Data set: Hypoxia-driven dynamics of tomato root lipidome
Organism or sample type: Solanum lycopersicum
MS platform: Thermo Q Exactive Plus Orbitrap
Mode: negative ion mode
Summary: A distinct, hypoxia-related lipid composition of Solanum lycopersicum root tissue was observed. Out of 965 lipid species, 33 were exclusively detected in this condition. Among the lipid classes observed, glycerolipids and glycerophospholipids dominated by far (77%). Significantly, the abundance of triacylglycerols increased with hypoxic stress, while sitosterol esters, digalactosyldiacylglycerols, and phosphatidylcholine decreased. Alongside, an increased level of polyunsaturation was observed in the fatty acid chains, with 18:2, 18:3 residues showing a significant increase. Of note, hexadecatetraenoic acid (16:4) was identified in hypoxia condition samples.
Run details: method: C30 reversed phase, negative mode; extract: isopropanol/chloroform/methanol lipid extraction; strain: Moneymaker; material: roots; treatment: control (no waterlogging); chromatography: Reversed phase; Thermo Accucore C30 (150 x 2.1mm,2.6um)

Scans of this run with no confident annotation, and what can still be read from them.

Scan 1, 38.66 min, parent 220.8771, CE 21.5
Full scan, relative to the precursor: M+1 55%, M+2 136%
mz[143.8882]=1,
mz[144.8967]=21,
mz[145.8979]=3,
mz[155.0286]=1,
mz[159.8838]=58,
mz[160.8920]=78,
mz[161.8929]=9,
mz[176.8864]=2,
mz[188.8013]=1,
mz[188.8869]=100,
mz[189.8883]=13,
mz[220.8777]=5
Reads as inorganic or metal-containing ion. Estimated probability 0.80.

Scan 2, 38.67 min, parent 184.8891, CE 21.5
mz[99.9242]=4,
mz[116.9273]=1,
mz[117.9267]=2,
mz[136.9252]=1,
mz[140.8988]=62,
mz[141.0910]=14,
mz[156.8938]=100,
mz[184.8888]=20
Reads as inorganic or metal-containing ion. Estimated probability 0.80.

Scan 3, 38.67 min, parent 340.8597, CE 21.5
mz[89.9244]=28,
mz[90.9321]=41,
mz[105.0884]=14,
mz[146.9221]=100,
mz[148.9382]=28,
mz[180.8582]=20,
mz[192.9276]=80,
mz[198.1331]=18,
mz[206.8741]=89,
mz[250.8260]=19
Reads as inorganic or metal-containing ion. Estimated probability 0.80.

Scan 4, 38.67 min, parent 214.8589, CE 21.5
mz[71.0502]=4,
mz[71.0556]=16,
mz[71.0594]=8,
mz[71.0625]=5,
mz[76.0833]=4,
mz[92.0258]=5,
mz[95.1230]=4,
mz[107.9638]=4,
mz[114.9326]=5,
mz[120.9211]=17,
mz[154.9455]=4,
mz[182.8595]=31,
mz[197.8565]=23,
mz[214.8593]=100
Reads as inorganic or metal-containing ion. Estimated probability 0.80. The spectrum may be mixed.

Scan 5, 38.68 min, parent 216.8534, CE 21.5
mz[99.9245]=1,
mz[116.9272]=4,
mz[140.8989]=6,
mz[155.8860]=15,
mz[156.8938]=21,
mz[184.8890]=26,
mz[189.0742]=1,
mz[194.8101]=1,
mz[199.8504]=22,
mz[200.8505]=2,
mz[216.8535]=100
Reads as inorganic or metal-containing ion. Estimated probability 0.80.

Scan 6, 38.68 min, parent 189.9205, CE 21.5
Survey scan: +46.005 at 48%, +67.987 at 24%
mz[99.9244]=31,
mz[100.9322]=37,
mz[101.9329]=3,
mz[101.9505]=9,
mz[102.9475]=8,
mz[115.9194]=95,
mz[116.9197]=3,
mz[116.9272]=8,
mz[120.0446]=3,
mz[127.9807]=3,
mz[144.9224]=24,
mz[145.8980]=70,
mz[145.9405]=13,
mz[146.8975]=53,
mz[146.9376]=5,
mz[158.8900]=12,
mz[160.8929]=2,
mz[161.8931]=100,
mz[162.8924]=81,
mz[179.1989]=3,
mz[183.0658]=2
Reads as inorganic or metal-containing ion. Estimated probability 0.80.

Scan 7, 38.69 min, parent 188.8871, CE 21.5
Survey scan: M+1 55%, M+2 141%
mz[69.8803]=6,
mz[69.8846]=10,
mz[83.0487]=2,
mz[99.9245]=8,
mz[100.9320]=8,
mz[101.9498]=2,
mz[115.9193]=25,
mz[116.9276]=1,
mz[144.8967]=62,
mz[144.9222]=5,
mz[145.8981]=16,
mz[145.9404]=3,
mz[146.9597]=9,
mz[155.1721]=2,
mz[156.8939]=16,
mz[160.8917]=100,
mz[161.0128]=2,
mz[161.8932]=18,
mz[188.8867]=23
Reads as inorganic or metal-containing ion. Estimated probability 0.80.

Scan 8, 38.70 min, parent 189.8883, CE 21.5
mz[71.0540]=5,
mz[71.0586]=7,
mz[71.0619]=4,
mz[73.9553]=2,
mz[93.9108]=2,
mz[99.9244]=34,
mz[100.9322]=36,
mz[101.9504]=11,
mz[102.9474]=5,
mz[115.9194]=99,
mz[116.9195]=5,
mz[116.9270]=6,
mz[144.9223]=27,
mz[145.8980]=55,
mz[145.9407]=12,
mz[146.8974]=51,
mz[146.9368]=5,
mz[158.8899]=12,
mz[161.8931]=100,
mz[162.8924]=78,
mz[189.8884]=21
Reads as inorganic or metal-containing ion. Estimated probability 0.80. The spectrum may be mixed.

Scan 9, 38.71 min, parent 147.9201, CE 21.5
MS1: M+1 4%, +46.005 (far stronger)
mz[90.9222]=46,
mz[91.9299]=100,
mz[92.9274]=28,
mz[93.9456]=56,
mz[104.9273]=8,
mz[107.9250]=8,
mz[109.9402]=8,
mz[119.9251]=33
Reads as inorganic or metal-containing ion. Estimated probability 0.80.

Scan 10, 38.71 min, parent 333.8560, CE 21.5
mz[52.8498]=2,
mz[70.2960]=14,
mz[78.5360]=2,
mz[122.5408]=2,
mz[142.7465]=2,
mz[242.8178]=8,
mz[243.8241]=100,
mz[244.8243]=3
Reads as inorganic or metal-containing ion. This scan alone may not settle the call. Estimated probability 0.78.

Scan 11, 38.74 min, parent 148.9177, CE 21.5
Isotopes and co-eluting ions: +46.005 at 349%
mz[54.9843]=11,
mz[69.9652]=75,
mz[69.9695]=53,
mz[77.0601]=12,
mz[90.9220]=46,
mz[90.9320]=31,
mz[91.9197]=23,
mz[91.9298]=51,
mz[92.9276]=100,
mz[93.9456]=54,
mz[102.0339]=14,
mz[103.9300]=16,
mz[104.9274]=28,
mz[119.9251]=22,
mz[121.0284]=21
Reads as inorganic or metal-containing ion. Estimated probability 0.80.

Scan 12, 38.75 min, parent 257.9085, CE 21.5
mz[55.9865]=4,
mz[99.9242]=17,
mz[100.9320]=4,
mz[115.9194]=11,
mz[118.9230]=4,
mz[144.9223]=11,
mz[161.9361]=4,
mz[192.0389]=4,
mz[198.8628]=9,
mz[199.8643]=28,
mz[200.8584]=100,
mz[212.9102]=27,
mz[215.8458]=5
Reads as inorganic or metal-containing ion. Estimated probability 0.80.

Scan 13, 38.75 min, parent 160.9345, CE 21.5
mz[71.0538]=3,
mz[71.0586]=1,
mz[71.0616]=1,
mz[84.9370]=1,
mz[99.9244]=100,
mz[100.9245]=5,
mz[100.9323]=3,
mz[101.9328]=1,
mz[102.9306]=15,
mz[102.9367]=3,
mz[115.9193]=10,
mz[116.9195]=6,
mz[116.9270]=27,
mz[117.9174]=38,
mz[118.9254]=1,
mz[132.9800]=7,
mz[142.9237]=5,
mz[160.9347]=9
Reads as inorganic or metal-containing ion. Estimated probability 0.80. The spectrum may be mixed.

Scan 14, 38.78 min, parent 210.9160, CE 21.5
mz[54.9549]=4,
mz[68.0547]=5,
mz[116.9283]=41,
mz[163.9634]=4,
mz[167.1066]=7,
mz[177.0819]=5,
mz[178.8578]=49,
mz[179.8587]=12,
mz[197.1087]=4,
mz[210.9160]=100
Reads as inorganic or metal-containing ion. Estimated probability 0.80.

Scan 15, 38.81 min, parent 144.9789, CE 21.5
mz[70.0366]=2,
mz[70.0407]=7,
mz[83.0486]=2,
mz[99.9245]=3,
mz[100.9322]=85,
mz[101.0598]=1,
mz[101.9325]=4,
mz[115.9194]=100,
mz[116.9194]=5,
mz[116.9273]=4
Reads as inorganic or metal-containing ion. Estimated probability 0.80. The spectrum may be mixed.
